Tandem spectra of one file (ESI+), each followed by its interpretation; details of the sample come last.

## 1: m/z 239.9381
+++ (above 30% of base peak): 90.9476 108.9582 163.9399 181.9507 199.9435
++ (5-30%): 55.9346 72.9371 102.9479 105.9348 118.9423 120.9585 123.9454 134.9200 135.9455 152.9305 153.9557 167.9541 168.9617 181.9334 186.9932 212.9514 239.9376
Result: Likely inorganic or metal-containing ion. (p = 0.65). RT = 2.6 min

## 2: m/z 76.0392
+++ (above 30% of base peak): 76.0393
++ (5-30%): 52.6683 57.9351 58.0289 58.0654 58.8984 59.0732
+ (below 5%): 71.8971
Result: Likely formula C2H5NO2 ([M+H]+, ion C2H6NO2+). RT = 2.7 min

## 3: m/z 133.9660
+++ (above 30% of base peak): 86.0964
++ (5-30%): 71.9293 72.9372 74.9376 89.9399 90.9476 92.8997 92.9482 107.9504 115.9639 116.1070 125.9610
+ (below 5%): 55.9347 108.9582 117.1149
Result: Likely inorganic or metal-containing ion. (p = 0.80). RT = 2.7 min

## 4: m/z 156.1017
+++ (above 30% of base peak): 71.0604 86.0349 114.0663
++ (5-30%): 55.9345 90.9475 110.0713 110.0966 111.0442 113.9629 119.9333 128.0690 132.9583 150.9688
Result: Tentative composition C8H14NO2+. RT = 2.9 min

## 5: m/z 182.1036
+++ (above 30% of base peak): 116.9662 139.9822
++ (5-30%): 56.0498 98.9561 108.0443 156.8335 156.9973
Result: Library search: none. No confident formula. By mass alone: 108.0443 C6H6NO+. RT = 2.9 min

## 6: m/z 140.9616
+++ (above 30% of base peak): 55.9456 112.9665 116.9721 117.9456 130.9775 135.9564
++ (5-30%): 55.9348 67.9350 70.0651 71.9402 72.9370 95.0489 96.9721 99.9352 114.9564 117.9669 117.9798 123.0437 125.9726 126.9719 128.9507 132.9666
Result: Likely inorganic or metal-containing ion. (p = 0.80). RT = 3.3 min

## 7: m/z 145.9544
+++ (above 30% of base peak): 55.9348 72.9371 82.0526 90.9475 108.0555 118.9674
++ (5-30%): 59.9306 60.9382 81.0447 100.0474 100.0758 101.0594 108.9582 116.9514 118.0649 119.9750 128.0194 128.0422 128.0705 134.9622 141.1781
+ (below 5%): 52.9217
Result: Likely inorganic or metal-containing ion. (p = 0.80). RT = 3.3 min

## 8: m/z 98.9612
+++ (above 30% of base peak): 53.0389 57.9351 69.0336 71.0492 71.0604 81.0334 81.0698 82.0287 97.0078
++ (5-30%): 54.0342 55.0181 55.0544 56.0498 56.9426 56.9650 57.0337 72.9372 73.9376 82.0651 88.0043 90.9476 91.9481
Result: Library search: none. No confident formula. RT = 3.3 min

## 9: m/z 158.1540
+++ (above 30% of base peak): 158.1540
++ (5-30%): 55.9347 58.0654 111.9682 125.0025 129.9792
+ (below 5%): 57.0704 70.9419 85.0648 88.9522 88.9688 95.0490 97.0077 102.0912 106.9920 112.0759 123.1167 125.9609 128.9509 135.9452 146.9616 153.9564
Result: Tentative composition C9H20NO+. RT = 3.3 min

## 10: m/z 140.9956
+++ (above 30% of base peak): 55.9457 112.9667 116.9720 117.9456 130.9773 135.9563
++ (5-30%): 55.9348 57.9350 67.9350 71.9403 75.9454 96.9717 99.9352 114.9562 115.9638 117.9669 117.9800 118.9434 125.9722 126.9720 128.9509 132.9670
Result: Likely inorganic or metal-containing ion. (p = 0.80). RT = 3.6 min

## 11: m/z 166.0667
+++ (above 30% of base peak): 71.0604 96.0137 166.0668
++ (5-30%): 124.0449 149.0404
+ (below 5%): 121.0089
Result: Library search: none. No confident formula. Mass differences fit NH3 to 149.0404. RT = 3.9 min

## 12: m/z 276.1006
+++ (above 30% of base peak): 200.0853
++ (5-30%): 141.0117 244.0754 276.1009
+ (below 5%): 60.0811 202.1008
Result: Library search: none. Formula candidates: C10H18N3O4S+ (87% of fragment height). Top candidate: [M+H]+ of C10H17N3O4S. If C10H18N3O4S+: main product ions: 244.0754 C9H14N3O3S+, 202.1008 C8H16N3OS+, 200.0853 C8H14N3OS+, 141.0117 C5H5N2OS+, 60.0811 C3H10N+. Mass differences fit CH4O to 244.0754. RT = 4.5 min

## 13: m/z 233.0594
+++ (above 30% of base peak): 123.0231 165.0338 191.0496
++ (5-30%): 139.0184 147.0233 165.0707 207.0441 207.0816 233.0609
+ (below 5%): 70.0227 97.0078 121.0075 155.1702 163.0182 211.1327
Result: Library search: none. Formula candidates: C16H9O2+ (61% of fragment height). Mass differences fit C2H2O to 191.0496. RT = 4.6 min

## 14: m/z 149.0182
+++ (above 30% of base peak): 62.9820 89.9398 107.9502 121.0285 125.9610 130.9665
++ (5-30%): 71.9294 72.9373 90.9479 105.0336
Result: Likely inorganic or metal-containing ion. (p = 0.80). RT = 4.7 min

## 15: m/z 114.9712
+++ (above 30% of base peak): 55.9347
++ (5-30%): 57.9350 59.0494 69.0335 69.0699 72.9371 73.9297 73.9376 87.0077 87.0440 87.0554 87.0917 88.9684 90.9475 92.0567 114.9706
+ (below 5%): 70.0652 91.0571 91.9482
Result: Likely inorganic or metal-containing ion. (p = 0.80). RT = 5.0 min

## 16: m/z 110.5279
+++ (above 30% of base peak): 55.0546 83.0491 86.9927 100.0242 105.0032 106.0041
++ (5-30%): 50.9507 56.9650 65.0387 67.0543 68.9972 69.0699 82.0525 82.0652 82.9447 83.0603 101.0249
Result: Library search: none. No confident formula. RT = 5.1 min

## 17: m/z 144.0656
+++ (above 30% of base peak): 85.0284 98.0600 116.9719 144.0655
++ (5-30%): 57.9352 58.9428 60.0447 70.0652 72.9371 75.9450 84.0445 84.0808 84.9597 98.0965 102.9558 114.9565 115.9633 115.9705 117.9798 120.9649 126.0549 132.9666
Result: The ion is C6H10NO3+. RT = 5.5 min

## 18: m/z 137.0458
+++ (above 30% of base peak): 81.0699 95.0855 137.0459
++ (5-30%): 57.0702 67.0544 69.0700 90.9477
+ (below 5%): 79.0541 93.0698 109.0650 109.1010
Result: Likely formula C5H4N4O ([M+H]+, ion C5H5N4O+). Some main peaks are unassigned, so the spectrum may be mixed. RT = 5.6 min

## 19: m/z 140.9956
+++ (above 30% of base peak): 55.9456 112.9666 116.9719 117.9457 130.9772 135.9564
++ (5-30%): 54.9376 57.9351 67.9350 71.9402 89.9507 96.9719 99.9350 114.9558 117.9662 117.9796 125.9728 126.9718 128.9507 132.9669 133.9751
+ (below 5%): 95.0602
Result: Likely inorganic or metal-containing ion. (p = 0.80). RT = 6.3 min

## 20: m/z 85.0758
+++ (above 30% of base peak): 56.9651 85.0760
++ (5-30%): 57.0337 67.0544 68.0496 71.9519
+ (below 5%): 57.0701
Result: Tentative composition C4H9N2+. RT = 6.5 min

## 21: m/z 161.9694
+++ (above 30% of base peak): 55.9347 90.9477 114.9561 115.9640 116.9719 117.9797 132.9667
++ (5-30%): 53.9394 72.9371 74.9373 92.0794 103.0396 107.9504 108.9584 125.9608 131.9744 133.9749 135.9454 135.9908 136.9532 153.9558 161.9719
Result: Likely inorganic or metal-containing ion. (p = 0.80). RT = 6.8 min

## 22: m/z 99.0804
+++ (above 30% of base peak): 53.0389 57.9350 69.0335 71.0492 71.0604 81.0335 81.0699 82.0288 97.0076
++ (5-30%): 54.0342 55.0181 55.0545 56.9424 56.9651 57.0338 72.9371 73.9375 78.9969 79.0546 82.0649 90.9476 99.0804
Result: Likely formula C6H10O ([M+H]+, ion C6H11O+). RT = 6.9 min

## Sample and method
Source: Homo sapiens
Material: plasma
Method: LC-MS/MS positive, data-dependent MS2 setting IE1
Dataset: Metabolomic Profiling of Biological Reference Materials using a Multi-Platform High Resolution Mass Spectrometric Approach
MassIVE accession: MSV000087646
